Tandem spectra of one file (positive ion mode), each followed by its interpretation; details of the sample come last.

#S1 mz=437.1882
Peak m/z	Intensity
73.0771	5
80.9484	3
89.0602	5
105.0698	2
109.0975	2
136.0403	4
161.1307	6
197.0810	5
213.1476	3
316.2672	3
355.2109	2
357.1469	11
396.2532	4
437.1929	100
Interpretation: By mass alone: 105.0698 C8H9+, 89.0602 C4H9O2+. Often a marker: 89.0602 (polyethylene glycol unit); isomers are possible. Retention 1400 s.

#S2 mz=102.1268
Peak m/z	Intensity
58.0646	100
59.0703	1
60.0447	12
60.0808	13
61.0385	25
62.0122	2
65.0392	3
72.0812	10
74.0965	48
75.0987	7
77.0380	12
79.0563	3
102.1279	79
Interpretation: [M+H]+ of C6H15N; best candidate, uncertain: Triethylamine, CCN(CC)CC. Retention 1402 s.
Peaks:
  58.0646 C3H8N+ (C3H8 lost)
  60.0808 C3H10N+ (C3H6 lost)
  72.0812 C4H10N+ (C2H6 lost)
  74.0965 C4H12N+ (C2H4 lost)
  102.1279 C6H16N+ precursor
Structure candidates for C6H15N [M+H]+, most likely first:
  Triethylamine, CCN(CC)CC: 63%
  not listed: 37%

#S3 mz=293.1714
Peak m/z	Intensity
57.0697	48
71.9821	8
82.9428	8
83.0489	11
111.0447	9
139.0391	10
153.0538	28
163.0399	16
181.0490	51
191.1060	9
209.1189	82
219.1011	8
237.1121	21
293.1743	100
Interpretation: The ion is C17H25O4+. This scan alone may not settle the call. Retention 1403 s.
Peaks:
  57.0697 C4H9+
  83.0489 C5H7O+
  111.0447 C6H7O2+
  139.0391 C7H7O3+
  153.0538 C8H9O3+
  181.0490 C9H9O4+
  191.1060 C12H15O2+
  219.1011 C13H15O3+ (C4H10O lost)
  237.1121 C13H17O4+ (C4H8 lost)
  293.1743 C17H25O4+ precursor

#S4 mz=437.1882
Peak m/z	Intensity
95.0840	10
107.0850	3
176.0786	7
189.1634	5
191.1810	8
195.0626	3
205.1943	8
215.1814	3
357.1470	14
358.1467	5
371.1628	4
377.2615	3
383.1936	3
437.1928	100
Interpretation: By mass alone: 107.0850 C8H11+. Retention 1403 s.

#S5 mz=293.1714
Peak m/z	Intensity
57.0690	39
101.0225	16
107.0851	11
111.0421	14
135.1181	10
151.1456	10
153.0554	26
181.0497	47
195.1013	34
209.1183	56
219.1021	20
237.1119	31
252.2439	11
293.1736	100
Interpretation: The ion is C17H25O4+. This scan alone may not settle the call. Retention 1405 s.
Peaks:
  57.0690 C4H9+
  101.0225 C4H5O3+
  107.0851 C8H11+
  153.0554 C8H9O3+
  181.0497 C9H9O4+
  195.1013 C11H15O3+ (C6H10O lost)
  219.1021 C13H15O3+ (C4H10O lost)
  237.1119 C13H17O4+ (C4H8 lost)
  293.1736 C17H25O4+ precursor

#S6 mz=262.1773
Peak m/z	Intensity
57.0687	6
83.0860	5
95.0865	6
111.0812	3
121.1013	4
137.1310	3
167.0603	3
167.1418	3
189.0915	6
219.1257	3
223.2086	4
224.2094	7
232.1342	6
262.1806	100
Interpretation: Ion formula probably C16H24NO2+. Retention 1406 s.

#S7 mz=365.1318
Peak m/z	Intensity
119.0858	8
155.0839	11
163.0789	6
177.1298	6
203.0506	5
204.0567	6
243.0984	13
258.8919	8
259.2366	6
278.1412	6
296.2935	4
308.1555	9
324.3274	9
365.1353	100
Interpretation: By mass alone: 119.0858 C9H11+. Retention 1410 s.

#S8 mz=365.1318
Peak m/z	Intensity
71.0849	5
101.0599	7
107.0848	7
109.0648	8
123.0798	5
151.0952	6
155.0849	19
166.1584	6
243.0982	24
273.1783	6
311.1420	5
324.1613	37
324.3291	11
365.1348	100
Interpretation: By mass alone: 155.0849 C12H11+, 109.0648 C7H9O+, 101.0599 C5H9O2+, 71.0849 C5H11+. Retention 1413 s.

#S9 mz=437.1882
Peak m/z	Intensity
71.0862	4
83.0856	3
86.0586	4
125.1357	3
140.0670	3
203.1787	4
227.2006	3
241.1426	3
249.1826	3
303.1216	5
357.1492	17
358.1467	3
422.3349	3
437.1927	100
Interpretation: By mass alone: 83.0856 C6H11+. Retention 1413 s.

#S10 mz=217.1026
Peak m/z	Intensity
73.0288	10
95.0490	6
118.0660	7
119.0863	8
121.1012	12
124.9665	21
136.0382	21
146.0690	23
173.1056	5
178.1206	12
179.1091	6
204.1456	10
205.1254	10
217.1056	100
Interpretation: By mass alone: 121.1012 C9H13+, 73.0288 C3H5O2+. Retention 1415 s.

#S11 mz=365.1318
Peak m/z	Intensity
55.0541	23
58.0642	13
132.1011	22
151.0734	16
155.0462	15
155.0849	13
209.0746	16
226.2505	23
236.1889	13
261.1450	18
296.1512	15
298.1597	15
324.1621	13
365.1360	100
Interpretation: By mass alone: 155.0849 C12H11+, 55.0541 C4H7+. Retention 1415 s.

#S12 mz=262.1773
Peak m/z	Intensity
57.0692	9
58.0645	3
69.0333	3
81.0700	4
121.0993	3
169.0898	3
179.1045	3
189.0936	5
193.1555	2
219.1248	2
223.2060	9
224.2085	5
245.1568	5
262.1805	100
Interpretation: Ion formula probably C16H24NO2+. Retention 1416 s.

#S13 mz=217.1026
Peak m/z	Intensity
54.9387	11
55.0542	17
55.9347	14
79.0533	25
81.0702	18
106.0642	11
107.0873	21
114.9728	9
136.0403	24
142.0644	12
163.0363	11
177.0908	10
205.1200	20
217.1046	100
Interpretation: By mass alone: 81.0702 C6H9+, 55.0542 C4H7+. Retention 1418 s.

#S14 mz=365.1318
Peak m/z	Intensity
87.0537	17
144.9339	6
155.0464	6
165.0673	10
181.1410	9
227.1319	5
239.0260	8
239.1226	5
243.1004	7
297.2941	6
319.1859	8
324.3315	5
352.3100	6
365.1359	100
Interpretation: Unknown. Retention 1418 s.

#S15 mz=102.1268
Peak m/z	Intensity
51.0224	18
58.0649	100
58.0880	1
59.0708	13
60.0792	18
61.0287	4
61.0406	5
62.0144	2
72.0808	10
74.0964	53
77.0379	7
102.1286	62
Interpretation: [M+H]+ of C6H15N; best candidate, uncertain: Triethylamine, CCN(CC)CC. Retention 1421 s.
Peaks:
  58.0649 C3H8N+ (C3H8 lost)
  72.0808 C4H10N+ (C2H6 lost)
  74.0964 C4H12N+ (C2H4 lost)
  102.1286 C6H16N+ precursor
Structure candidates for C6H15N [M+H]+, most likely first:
  Triethylamine, CCN(CC)CC: 63%
  not listed: 37%

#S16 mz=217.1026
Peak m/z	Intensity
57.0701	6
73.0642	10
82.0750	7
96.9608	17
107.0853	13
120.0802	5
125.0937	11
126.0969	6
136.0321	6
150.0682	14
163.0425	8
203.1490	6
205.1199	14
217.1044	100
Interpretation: By mass alone: 107.0853 C8H11+, 57.0701 C4H9+. Retention 1423 s.

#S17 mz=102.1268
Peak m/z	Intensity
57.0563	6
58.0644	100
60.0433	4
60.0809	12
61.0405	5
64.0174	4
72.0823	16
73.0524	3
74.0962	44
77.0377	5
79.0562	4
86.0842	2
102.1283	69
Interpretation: Ion formula probably C6H16N+. The call may need more than this one scan. Retention 1423 s.
Peaks:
  58.0644 C3H8N+ (C3H8 lost)
  60.0809 C3H10N+ (C3H6 lost)
  74.0962 C4H12N+ (C2H4 lost)
  102.1283 C6H16N+ precursor
Structure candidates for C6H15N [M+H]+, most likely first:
  Triethylamine, CCN(CC)CC: 44%
  not listed: 56%

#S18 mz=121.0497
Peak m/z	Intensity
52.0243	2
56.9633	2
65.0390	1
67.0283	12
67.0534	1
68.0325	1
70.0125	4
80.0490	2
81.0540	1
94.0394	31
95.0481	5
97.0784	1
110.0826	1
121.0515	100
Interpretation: [M+H]+ of C5H4N4; best candidate, uncertain: Purine, c1ncc2nc[nH]c2n1. Retention 1425 s.
Peaks:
  67.0283 C3H3N2+ (C2H2N2 lost)
  94.0394 C4H4N3+ (HCN lost)
  95.0481 C4H5N3+•
  121.0515 C5H5N4+ precursor
Structure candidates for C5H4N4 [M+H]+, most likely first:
  Purine, c1ncc2nc[nH]c2n1: 68%
  2,4,7,8-tetrazabicyclo[4.2.1]nona-1(8),2,4,6(9)-tetraene, C1=NC=Nc2cc1[nH]n2: 3%
  not listed: 29%

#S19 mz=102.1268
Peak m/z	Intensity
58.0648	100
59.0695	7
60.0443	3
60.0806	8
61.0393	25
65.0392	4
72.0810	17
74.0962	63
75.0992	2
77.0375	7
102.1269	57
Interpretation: [M+H]+ of C6H15N; best candidate, uncertain: Triethylamine, CCN(CC)CC. Class: Organonitrogen compounds. Retention 1426 s.
Peaks:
  58.0648 C3H8N+ (C3H8 lost)
  60.0806 C3H10N+ (C3H6 lost)
  72.0810 C4H10N+ (C2H6 lost)
  74.0962 C4H12N+ (C2H4 lost)
  102.1269 C6H16N+ precursor
Structure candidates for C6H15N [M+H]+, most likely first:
  Triethylamine, CCN(CC)CC: 63%
  not listed: 37%

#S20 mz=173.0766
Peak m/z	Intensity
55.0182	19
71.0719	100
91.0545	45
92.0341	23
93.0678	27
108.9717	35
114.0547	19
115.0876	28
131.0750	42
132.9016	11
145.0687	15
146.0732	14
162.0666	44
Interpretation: By mass alone: 55.0182 C3H3O+. Retention 1426 s.

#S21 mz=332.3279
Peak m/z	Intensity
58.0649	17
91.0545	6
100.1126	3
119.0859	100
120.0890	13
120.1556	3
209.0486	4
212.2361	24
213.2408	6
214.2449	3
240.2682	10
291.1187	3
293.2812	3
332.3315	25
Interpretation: [M]+ of C23H42N; a weak lead is dodecyl-[(4-ethylphenyl)methyl]-dimethylazanium, CCCCCCCCCCCC[N+](C)(C)Cc1ccc(CC)cc1 or something close to it. Retention 1428 s.
Peaks:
  58.0649 C3H8N+
  91.0545 C7H7+
  119.0859 C9H11+
  240.2682 C16H34N+ (C7H8 lost)
  332.3315 C23H42N+ precursor
Structure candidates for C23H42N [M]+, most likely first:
  dodecyl-[(4-ethylphenyl)methyl]-dimethylazanium, CCCCCCCCCCCC[N+](C)(C)Cc1ccc(CC)cc1: 70%
  not listed: 30%

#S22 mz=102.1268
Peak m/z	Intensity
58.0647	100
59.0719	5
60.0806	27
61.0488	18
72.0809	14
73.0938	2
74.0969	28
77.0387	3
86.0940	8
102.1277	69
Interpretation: [M+H]+ of C6H15N; best candidate, uncertain: Triethylamine, CCN(CC)CC. Class: Organonitrogen compounds. Retention 1428 s.
Peaks:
  58.0647 C3H8N+ (C3H8 lost)
  60.0806 C3H10N+ (C3H6 lost)
  72.0809 C4H10N+ (C2H6 lost)
  74.0969 C4H12N+ (C2H4 lost)
  102.1277 C6H16N+ precursor
Structure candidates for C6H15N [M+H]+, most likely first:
  Triethylamine, CCN(CC)CC: 62%
  not listed: 38%

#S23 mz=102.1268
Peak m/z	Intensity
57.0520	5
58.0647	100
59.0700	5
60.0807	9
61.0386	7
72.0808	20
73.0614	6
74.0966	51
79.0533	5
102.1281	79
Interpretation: [M+H]+ of C6H15N; best candidate, uncertain: Triethylamine, CCN(CC)CC. Retention 1431 s.
Peaks:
  58.0647 C3H8N+ (C3H8 lost)
  60.0807 C3H10N+ (C3H6 lost)
  72.0808 C4H10N+ (C2H6 lost)
  74.0966 C4H12N+ (C2H4 lost)
  102.1281 C6H16N+ precursor
Structure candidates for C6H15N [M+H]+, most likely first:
  Triethylamine, CCN(CC)CC: 63%
  not listed: 37%

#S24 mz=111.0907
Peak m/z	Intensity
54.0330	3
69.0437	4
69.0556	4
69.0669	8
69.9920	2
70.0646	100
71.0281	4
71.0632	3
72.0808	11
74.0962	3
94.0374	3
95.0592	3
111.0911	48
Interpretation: The ion is C6H11N2+. This scan alone may not settle the call. Retention 1431 s.
Peaks:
  70.0646 C4H8N+ (C2H3N lost)
  72.0808 C4H10N+ (C2HN lost)
  111.0911 C6H11N2+ precursor

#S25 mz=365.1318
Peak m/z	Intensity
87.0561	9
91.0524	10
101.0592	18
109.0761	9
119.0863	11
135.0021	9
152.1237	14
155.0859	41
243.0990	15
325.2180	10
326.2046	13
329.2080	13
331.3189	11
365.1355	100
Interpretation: Ion formula probably C20H22NaO5+. This scan alone may not settle the call. Retention 1438 s.

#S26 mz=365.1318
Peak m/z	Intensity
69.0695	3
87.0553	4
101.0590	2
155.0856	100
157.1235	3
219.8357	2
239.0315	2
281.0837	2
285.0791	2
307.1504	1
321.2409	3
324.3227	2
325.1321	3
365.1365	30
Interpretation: Ion formula probably C20H22NaO5+. This scan alone may not settle the call. Retention 1441 s.
Peaks:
  155.0856 C12H11+
  365.1365 C20H22NaO5+ precursor

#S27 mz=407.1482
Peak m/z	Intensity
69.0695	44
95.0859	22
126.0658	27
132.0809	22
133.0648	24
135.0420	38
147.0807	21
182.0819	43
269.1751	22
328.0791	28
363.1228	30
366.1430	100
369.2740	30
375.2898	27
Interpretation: By mass alone: 132.0809 C9H10N+, 126.0658 C5H8N3O+, 95.0859 C7H11+, 69.0695 C5H9+. Retention 1443 s.

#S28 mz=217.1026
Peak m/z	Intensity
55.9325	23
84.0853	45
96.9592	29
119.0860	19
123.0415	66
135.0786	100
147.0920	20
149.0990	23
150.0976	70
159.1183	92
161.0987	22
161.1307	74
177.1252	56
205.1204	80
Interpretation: No annotation. Retention 1444 s.

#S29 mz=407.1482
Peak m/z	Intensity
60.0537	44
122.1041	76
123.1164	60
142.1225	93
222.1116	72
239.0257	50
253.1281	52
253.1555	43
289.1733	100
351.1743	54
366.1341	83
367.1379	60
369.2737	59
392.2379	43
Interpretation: By mass alone: 142.1225 C8H16NO+, 123.1164 C9H15+. Retention 1449 s.

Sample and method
Source: Streptomyces sp.
Material: culture broth
Medium: GYM
Strain: CBMAI 2043
Dataset: Endophytic Streptomyces sp. CBMAI 2043
